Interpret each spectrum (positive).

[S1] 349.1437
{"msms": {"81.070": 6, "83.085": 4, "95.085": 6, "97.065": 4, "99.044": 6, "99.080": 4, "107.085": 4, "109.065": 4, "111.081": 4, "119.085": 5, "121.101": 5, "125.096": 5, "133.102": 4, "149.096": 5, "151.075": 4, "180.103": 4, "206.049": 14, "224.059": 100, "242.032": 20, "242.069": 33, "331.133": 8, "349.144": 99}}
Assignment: By mass alone: 149.096 C10H13O+, 99.044 C5H7O2+, 95.085 C7H11+, 81.070 C6H9+. Observed at 309 s.

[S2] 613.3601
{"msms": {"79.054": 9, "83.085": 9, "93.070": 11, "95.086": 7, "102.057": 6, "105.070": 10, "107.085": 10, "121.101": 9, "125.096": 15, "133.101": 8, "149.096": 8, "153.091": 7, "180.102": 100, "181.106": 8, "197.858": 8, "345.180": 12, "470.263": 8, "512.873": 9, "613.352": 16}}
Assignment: By mass alone: 125.096 C8H13O+, 107.085 C8H11+, 105.070 C8H9+, 93.070 C7H9+, 79.054 C6H7+. Observed at 311 s.

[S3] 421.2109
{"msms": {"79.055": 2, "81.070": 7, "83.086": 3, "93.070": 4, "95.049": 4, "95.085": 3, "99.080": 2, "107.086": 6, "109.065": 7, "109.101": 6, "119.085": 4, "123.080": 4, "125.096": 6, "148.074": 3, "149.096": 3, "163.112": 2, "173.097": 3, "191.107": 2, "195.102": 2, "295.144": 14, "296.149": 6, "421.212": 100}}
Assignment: Ion formula probably C23H30N2NaO4+. A better scan would help confirm this. Estimated probability 0.72. Observed at 258 s.

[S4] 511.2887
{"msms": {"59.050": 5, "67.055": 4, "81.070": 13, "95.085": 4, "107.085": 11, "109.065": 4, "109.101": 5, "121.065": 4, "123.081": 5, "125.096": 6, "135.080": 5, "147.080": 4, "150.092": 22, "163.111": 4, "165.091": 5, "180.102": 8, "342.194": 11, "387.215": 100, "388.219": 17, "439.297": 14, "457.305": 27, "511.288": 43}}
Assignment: Ion formula probably C26H40N4NaO5+. The call may need more than this one scan. Estimated probability 0.62. Observed at 268 s.

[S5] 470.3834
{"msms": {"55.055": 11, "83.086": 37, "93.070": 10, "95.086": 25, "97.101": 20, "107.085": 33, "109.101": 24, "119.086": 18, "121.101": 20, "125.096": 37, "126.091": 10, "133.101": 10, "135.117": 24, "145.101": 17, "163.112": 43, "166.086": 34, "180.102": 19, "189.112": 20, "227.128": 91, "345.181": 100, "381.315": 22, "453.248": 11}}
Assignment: Ion formula C27H52NO5+; adduct and structure open. A better scan would help confirm this. Estimated probability 0.95. Observed at 304 s.

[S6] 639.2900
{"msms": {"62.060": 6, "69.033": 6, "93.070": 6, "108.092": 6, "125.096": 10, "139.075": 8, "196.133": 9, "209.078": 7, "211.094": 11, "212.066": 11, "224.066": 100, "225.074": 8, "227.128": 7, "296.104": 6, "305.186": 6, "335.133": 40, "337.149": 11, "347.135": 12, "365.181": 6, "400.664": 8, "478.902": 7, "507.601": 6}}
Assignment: By mass alone: 125.096 C8H13O+, 93.070 C7H9+, 69.033 C4H5O+, 62.060 C2H8NO+. Observed at 307 s.

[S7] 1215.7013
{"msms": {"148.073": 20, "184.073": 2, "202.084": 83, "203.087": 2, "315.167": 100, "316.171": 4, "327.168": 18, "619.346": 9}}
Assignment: Ion formula probably C66H96N8NaO12+. Class: Tetrapyrroles and derivatives. Estimated probability 0.88. Observed at 310 s.
Chance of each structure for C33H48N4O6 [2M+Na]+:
  Stercobilinogen, CCC1C(=O)NC(Cc2[nH]c(Cc3[nH]c(CC4NC(=O)C(C)C4CC)c(C)c3CCC(=O)O)c(CCC(=O)O)c2C)C1C (0.30)
  other (0.70)

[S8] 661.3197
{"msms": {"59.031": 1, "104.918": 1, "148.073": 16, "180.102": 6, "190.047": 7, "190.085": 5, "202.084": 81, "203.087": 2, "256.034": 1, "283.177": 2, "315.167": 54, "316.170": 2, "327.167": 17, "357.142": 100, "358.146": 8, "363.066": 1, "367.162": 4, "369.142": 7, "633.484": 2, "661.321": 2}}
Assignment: Fragment formulas: 369.142 C18H22N2NaO5+, 357.142 C17H22N2NaO5+, 202.084 C10H13NNaO2+, 190.047 C8H9NNaO3+, 180.102 C10H14NO2+, 148.073 C7H11NNaO+. C34H46N4NaO8+; most likely C34H46N4O8 as [M+Na]+. No structure assigned. Class: Tetrapyrroles and derivatives. Estimated probability 0.79. Observed at 266 s.

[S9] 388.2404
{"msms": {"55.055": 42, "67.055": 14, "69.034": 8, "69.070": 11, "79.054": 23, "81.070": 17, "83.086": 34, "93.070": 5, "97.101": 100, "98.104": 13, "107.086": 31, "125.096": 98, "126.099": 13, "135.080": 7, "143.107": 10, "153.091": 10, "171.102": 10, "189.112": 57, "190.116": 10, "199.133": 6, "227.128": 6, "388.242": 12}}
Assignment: Ion formula probably C20H35O7+. What was isolated is the M+1 isotope of that ion. Estimated probability 0.79. Observed at 263 s.

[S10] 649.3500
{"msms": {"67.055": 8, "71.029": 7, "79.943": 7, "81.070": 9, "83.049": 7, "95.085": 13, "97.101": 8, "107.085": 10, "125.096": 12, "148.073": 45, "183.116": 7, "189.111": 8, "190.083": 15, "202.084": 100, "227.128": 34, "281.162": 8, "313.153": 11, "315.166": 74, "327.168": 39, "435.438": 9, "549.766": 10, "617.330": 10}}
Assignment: By mass alone: 125.096 C8H13O+, 107.085 C8H11+, 97.101 C7H13+, 95.085 C7H11+, 81.070 C6H9+. Observed at 322 s.

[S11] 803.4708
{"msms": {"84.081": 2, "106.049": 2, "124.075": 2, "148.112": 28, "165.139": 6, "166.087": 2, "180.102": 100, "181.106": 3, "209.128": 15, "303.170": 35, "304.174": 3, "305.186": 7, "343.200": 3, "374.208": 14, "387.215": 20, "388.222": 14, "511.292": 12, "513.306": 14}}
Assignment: By mass alone: 165.139 C10H17N2+, 148.112 C10H14N+. Observed at 270 s.

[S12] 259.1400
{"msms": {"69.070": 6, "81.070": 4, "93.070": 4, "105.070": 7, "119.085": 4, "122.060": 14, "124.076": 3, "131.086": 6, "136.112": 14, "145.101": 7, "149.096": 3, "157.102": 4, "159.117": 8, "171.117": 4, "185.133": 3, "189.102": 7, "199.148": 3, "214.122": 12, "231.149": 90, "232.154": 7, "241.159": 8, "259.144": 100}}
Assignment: By mass alone: 159.117 C12H15+, 145.101 C11H13+, 136.112 C9H14N+, 122.060 C7H8NO+, 105.070 C8H9+. Observed at 259 s.

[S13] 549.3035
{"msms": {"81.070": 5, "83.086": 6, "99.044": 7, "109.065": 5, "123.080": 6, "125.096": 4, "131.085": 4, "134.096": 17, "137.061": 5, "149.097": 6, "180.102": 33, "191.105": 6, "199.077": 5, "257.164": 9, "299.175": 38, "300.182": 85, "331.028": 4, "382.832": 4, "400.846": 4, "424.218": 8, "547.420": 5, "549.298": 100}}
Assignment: By mass alone: 149.097 C10H13O+, 134.096 C9H12N+, 109.065 C7H9O+, 99.044 C5H7O2+, 83.086 C6H11+. Observed at 279 s.

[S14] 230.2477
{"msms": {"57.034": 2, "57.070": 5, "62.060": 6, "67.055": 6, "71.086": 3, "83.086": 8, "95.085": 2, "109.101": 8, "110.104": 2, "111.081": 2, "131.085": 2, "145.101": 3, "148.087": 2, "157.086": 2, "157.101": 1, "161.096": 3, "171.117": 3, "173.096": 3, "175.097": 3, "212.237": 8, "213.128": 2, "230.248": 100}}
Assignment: Assigned ions: 109.101 C8H13+, 83.086 C6H11+. C14H32NO+; most likely C14H31NO as [M+H]+. No structure assigned. Estimated probability 0.81. Observed at 300 s.

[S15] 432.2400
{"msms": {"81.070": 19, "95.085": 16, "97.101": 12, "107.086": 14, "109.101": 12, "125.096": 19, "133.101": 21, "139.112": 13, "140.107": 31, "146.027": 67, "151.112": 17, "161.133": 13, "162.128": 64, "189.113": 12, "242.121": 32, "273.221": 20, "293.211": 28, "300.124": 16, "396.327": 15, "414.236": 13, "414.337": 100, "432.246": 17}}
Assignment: C21H38NO6S+; most likely C21H37NO6S as [M+H]+. No structure assigned. A better scan would help confirm this. Estimated probability 0.82. Observed at 254 s.

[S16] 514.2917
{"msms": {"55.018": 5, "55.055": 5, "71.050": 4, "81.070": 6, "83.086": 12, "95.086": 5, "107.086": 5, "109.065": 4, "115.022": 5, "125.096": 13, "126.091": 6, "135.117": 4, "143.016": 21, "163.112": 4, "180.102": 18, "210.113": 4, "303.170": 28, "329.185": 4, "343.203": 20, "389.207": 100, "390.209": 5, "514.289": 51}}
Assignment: By mass alone: 126.091 C7H12NO+, 125.096 C8H13O+, 83.086 C6H11+, 81.070 C6H9+, 55.055 C4H7+. Observed at 297 s.

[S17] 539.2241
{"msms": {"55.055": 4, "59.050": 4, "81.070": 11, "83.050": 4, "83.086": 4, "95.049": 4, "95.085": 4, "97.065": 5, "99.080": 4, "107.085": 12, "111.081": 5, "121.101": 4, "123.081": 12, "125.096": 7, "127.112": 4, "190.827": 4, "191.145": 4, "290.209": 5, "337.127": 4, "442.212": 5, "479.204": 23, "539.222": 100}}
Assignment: Candidate ion formulas, none certain: C23H40O12P+ (88% of fragment height); C28H36NaO9+ (88% of fragment height). Mass differences fit C2H4O2 to 479.204. By mass alone: 125.096 C8H13O+, 123.081 C8H11O+, 107.085 C8H11+, 97.065 C6H9O+, 81.070 C6H9+. Observed at 276 s.

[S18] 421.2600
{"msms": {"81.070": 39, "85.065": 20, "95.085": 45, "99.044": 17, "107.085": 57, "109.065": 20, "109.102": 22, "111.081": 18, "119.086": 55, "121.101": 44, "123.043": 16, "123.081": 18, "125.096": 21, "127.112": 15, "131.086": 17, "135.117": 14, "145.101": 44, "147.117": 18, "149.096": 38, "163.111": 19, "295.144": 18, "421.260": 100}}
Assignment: Ion formula probably C24H37O6+. Another ion of the same compound would help confirm this. Estimated probability 0.55. Observed at 279 s.

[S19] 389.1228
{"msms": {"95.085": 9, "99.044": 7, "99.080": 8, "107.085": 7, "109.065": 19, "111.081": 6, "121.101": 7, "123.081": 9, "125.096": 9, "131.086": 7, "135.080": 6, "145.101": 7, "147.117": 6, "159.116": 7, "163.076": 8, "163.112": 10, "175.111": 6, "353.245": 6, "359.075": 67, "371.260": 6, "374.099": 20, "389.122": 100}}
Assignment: C20H21O8+; most likely C20H20O8 as [M+H]+. No structure assigned. A better scan would help confirm this. Estimated probability 0.81. Observed at 272 s.
Chance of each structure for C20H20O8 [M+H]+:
  5-Demethylnobiletin, COc1ccc(-c2cc(=O)c3c(O)c(OC)c(OC)c(OC)c3o2)cc1OC (0.12)
  other (0.88)

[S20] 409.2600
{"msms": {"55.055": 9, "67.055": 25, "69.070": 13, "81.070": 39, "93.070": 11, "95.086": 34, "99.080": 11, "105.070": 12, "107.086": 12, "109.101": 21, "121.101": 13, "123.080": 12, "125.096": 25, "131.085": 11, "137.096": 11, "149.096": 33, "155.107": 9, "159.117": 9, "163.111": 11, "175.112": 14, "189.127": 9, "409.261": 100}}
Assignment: Candidate ion formulas, none certain: C24H33N4O2+ (100% of fragment height). By mass alone: 149.096 C10H13O+, 125.096 C8H13O+, 95.086 C7H11+, 81.070 C6H9+, 67.055 C5H7+. Observed at 328 s.

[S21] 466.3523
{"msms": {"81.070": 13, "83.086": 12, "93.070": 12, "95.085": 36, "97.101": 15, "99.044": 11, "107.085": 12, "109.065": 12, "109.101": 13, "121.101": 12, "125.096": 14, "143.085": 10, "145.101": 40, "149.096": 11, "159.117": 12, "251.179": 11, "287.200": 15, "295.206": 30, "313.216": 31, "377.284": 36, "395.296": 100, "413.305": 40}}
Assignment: Peaks explained: 413.305 C27H41O3+, 377.284 C27H37O+, 145.101 C11H13+, 95.085 C7H11+. C27H48NO5+; most likely C27H44O5 as [M+NH4]+. No structure assigned. Class: Steroids and steroid derivatives. Estimated probability 0.89. Observed at 329 s.
Chance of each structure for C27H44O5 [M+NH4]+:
  3alpha,12alpha-Dihydroxy-7-oxo-5beta-cholestan-26-oic acid, CC(CCCC(C)C1CCC2C3C(=O)CC4CC(O)CCC4(C)C3CC(O)C12C)C(=O)O (0.15)
  CC1(C)CCC(C(C)(O)C2CCC3(O)C4=CCC5CC(O)C(O)CC5(C)C4CCC23C)O1 (0.04)
  other (0.81)

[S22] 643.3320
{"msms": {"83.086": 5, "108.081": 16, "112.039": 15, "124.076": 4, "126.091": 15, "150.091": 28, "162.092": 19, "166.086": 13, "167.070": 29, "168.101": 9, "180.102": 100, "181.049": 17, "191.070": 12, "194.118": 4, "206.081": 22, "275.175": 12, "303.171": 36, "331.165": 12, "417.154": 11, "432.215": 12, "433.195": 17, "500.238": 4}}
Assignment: By mass alone: 150.091 C9H12NO+, 126.091 C7H12NO+, 112.039 C5H6NO2+, 108.081 C7H10N+, 83.086 C6H11+. Observed at 263 s.

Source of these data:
Source: Homo sapiens
Acquired on: Q Exactive
Treatment: sleep restriction/sleep loss
Time: visit 1
Extract: ethanol-water (9:1)
Method: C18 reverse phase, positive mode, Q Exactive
Material: stool
Project: ONR Primary - Stool
Tags: metabolomics, GNPS, Humans, Sleep
